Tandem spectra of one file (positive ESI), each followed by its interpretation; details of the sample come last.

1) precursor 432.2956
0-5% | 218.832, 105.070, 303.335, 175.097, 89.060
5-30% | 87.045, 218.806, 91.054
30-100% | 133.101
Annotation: Likely formula C22H38O7 ([M+NH4]+, ion C22H42NO7+). (p = 0.72). Retention 4.8 min.
Peaks:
- 87.045 = C4H7O2+
- 91.054 = C7H7+
- 133.101 = C10H13+

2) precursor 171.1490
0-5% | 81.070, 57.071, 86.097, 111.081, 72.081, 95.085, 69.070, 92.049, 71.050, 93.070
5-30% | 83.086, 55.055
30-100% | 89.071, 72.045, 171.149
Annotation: Likely formula C9H18N2O ([M+H]+, ion C9H19N2O+). (p = 0.89). Retention 5.0 min.
Candidates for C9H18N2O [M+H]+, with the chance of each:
- 3-Cyclohexyl-1,1-dimethylurea, CN(C)C(=O)NC1CCCCC1, p=28%
- not listed, p=72%
Peaks:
- 55.055 = C4H7+
- 72.045 = C3H6NO+
- 83.086 = C6H11+
- 89.071 = C3H9N2O+
- 171.149 = C9H19N2O+ precursor

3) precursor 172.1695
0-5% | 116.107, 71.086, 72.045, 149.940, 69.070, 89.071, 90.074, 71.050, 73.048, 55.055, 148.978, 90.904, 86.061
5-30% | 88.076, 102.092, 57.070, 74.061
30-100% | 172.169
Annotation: Likely Decanamide, CCCCCCCCCC(N)=O (C10H21NO, [M+H]+). Class: Fatty Acyls. (p = 0.72). Retention 4.8 min.
Candidates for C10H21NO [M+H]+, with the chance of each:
- Decanamide, CCCCCCCCCC(N)=O, p=72%
- not listed, p=28%
Peaks:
- 55.055 = C4H7+
- 57.070 = C4H9+ (*CCCC)
- 69.070 = C5H9+
- 71.050 = C4H7O+
- 71.086 = C5H11+ (*CCCCC)
- 72.045 = C3H6NO+
- 74.061 = C3H8NO+
- 88.076 = C4H10NO+ (*CCCC(N)=O)
- 102.092 = C5H12NO+ (*CCCCC(N)=O)
- 116.107 = C6H14NO+ (*CCCCCC(N)=O)
- 172.169 = C10H22NO+ precursor

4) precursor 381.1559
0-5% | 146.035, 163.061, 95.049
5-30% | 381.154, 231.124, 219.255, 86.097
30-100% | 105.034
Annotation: Tentative composition C20H21N4O4+. (p = 0.64). Retention 4.6 min.
Candidates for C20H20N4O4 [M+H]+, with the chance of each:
- CCC(C)C(C(=O)O)N(C(=O)c1ccccc1)C(=O)c1cccc(N=[N+]=[N-])c1 (in silico), p=12%
- not listed, p=88%
Peaks:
- 86.097 = C5H12N+
- 105.034 = C7H5O+
- 146.035 = C7H4N3O+
- 231.124 = C12H15N4O+
- 381.154 = C20H21N4O4+ precursor

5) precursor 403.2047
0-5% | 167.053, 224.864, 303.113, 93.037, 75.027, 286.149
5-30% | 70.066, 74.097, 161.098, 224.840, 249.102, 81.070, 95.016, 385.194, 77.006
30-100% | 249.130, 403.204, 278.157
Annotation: Ranked ion formulas (unconfirmed): C22H31N2O3S+ (score 0.83, explains 67%). If right, neutral C22H30N2O3S, [M+H]+. Assuming C22H31N2O3S+: fragment formulas: 385.194 C22H29N2O2S+, 278.157 C16H24NOS+, 249.130 C15H21OS+, 167.053 C9H11OS+, 95.016 C2H7O2S+, 93.037 C3H9OS+, 81.070 C6H9+, 77.006 C2H5OS+, 74.097 C4H12N+, 70.066 C4H8N+. Retention 4.5 min.

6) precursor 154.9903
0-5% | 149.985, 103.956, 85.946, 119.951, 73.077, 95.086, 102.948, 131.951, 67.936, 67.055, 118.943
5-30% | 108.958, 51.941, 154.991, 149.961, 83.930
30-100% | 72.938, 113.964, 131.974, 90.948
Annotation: Likely inorganic or metal-containing ion. (p = 0.80). Retention 4.6 min.

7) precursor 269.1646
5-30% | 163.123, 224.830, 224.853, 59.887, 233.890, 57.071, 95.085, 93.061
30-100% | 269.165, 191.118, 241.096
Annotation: Tentative composition C17H21N2O+. (p = 0.59). Retention 4.6 min.
Peaks:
- 57.071 = C4H9+
- 95.085 = C7H11+
- 163.123 = C10H15N2+
- 191.118 = C11H15N2O+
- 269.165 = C17H21N2O+ precursor

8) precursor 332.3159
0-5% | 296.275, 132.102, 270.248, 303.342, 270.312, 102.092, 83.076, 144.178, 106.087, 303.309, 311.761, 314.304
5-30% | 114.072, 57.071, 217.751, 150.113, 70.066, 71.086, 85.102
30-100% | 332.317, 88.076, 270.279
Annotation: Likely formula C19H41NO3 ([M+H]+, ion C19H42NO3+). (p = 0.90). Retention 5.0 min.
Candidates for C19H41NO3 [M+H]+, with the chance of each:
- CCCCCCCCCCCCCN(CCO)CCOCCO (in silico), p=18%
- not listed, p=82%
Peaks:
- 57.071 = C4H9+
- 70.066 = C4H8N+
- 71.086 = C5H11+
- 85.102 = C6H13+
- 88.076 = C4H10NO+
- 132.102 = C6H14NO2+
- 150.113 = C6H16NO3+
- 270.279 = C17H36NO+
- 332.317 = C19H42NO3+ precursor

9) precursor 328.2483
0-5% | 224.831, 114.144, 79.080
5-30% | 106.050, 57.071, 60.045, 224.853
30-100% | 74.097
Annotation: Tentatively the lipid FA 15:1 amide of serine (C18H33NO4, [M+H]+). (p = 0.57). Retention 4.5 min.
Peaks:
- 57.071 = C4H9+
- 60.045 = C2H6NO+
- 74.097 = C4H12N+
- 106.050 = C3H8NO3+

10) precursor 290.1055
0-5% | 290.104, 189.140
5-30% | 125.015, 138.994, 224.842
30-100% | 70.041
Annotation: Likely formula C15H16ClN3O ([M+H]+, ion C15H17ClN3O+). Class: Benzene and substituted derivatives. (p = 0.75). Retention 4.6 min.
Peaks:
- 125.015 = C7H6Cl+
- 138.994 = C7H4ClO+
- 290.104 = C15H17ClN3O+ precursor

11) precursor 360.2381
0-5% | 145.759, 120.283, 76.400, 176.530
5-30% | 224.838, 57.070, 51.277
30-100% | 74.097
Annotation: Tentative composition C18H34NO6+. (p = 0.77). Retention 4.6 min.
Peaks:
- 57.070 = C4H9+
- 74.097 = C4H12N+

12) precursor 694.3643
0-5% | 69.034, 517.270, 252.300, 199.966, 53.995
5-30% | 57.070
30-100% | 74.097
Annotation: By mass alone: 74.097 C4H12N+, 57.070 C4H9+. Retention 4.8 min.

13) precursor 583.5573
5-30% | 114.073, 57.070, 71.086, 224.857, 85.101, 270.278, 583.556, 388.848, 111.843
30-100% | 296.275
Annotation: By mass alone: 85.101 C6H13+, 57.070 C4H9+. Retention 5.0 min.

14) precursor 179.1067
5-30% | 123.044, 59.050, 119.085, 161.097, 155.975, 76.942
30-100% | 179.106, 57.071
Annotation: [M+H]+ of C11H14O2; best candidate, uncertain: 4-tert-Butylbenzoic acid, CC(C)(C)c1ccc(C(=O)O)cc1. (p = 0.62). Retention 4.7 min.
Candidates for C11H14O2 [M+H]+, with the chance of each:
- 4-tert-Butylbenzoic acid, CC(C)(C)c1ccc(C(=O)O)cc1, p=62%
- not listed, p=38%
Peaks:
- 57.071 = C4H9+
- 59.050 = C3H7O+
- 119.085 = C9H11+
- 123.044 = C7H7O2+
- 161.097 = C11H13O+
- 179.106 = C11H15O2+ precursor

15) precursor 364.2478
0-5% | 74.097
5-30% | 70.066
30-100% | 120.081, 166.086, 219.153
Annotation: Likely formula C21H33NO4 ([M+H]+, ion C21H34NO4+). Class: Carboxylic acids and derivatives. (p = 0.81). Retention 4.8 min.
Candidates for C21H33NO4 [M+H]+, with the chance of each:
- 2-(12-hydroxydodecanoylamino)-3-phenylpropanoic acid, O=C(CCCCCCCCCCCO)NC(Cc1ccccc1)C(=O)O, p=13%
- 3-hydroxylauroyl phenylalanine, CCCCCCCCCC(O)CC(=O)NC(Cc1ccccc1)C(=O)O (in silico), p=7%
- CCCCCCCCCCC(O)C(=O)NC(Cc1ccccc1)C(=O)O (in silico), p=3%
- not listed, p=77%
Peaks:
- 70.066 = C4H8N+
- 74.097 = C4H12N+
- 120.081 = C8H10N+
- 166.086 = C9H12NO2+

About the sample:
Species: Bacillus subtilis
Instrument: Q Exactive HF
Study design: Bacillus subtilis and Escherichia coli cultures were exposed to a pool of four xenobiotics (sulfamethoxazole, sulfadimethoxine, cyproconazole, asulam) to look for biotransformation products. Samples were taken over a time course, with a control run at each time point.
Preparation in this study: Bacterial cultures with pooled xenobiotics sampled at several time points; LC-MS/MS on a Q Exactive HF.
Time: time point 2
Method: Q Exactive HF
Dataset: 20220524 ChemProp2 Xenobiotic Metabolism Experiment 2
